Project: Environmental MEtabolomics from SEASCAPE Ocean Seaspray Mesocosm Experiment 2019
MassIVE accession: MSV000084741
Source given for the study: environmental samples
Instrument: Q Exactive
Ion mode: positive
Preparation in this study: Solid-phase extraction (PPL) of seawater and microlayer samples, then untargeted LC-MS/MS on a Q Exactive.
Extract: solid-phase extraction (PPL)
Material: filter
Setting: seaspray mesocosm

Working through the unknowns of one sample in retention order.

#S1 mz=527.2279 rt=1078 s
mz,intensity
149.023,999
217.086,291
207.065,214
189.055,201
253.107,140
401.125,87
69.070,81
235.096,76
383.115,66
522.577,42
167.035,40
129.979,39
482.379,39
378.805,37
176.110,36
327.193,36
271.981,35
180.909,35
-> Best ion formula, uncertain: C29H35O9+. Confidence 0.64.
Peak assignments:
  69.070: C5H9+
  149.023: C8H5O3+
  167.035: C8H7O4+
  189.055: C11H9O3+
  207.065: C11H11O4+
  217.086: C13H13O3+
  235.096: C13H15O4+
  253.107: C13H17O5+

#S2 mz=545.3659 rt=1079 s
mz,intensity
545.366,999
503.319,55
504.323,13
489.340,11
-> Best ion formula, uncertain: C27H54NaO9+. Confidence 0.83.
Peak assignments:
  489.340: C24H50NaO8+ loss of C3H4O
  503.319: C24H48NaO9+ loss of C3H6
  545.366: C27H54NaO9+ precursor

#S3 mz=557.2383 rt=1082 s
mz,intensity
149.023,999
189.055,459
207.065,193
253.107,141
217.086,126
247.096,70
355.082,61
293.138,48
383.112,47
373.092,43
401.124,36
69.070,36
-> Best ion formula, uncertain: C30H37O10+. Confidence 0.65.
Peak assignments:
  149.023: C8H5O3+
  189.055: C11H9O3+
  207.065: C11H11O4+
  217.086: C13H13O3+
  247.096: C14H15O4+
  253.107: C13H17O5+
  293.138: C16H21O5+
  355.082: C19H15O7+
  373.092: C19H17O8+
  383.112: C21H19O7+

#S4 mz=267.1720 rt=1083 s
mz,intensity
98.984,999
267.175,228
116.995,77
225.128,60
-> Ion C12H28O4P+, likely [M+H]+ of C12H27O4P; structure open. This scan alone may not settle the call. Confidence 0.84.
Chance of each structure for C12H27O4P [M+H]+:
  16% Tributyl phosphate, CCCCOP(=O)(OCCCC)OCCCC
  84% something else
Peak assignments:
  98.984: H4O4P+

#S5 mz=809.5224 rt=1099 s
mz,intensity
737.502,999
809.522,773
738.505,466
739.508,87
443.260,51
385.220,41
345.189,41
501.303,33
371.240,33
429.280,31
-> Ion C39H78NaO15+, likely [M+Na]+ of C39H78O15; structure open. This ion alone may not settle the call. Confidence 0.72.
Peak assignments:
  345.189: C15H30NaO7+
  385.220: C18H34NaO7+
  809.522: C39H78NaO15+ precursor

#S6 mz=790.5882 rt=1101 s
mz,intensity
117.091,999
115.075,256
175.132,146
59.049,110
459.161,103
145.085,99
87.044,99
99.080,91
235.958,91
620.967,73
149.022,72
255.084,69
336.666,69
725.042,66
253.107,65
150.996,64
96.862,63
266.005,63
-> Likely CC(O)COC(C)COC(C)COC(C)COC(C)COC(C)COC(C)COC(C)COC(C)COC(C)COC(C)COC(C)COC(C)CO (C39H80O14, [M+NH4]+). Class: Organooxygen compounds. Confidence 0.71.
Chance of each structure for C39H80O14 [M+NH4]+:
  71% CC(O)COC(C)COC(C)COC(C)COC(C)COC(C)COC(C)COC(C)COC(C)COC(C)COC(C)COC(C)COC(C)CO
  29% something else
Peak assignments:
  59.049: C3H7O+
  87.044: C4H7O2+
  99.080: C6H11O+
  115.075: C6H11O2+
  117.091: C6H13O2+
  145.085: C7H13O3+
  149.022: C8H5O3+
  175.132: C9H19O3+
  253.107: C13H17O5+

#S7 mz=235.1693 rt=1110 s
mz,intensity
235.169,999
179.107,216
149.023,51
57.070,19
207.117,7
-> Likely 3,5-Ditert-butyl-4-hydroxybenzaldehyde, CC(C)(C)c1cc(C=O)cc(C(C)(C)C)c1O (C15H22O2, [M+H]+). Confidence 0.87.
Chance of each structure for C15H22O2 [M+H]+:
  87% 3,5-Ditert-butyl-4-hydroxybenzaldehyde, CC(C)(C)c1cc(C=O)cc(C(C)(C)C)c1O
  5% 3,5-Di-tert-butylsalicylaldehyde, CC(C)(C)c1cc(C=O)c(O)c(C(C)(C)C)c1
  8% something else
Peak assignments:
  57.070: C4H9+ (*C(C)(C)C)
  179.107: C11H15O2+ (*c1cc(C=O)cc(C(C)(C)C)c1O)
  235.169: C15H23O2+ precursor

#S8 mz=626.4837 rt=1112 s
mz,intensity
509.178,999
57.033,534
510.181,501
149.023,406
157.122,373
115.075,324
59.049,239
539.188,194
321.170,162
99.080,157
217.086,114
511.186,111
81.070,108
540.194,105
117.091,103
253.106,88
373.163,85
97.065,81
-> Best ion formula, uncertain: C32H68NO10+. This scan alone may not settle the call. Confidence 0.83.
Peak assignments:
  57.033: C3H5O+
  59.049: C3H7O+
  81.070: C6H9+
  97.065: C6H9O+
  99.080: C6H11O+
  115.075: C6H11O2+
  117.091: C6H13O2+
  149.023: C8H5O3+
  157.122: C9H17O2+
  217.086: C13H13O3+
  321.170: C18H25O5+
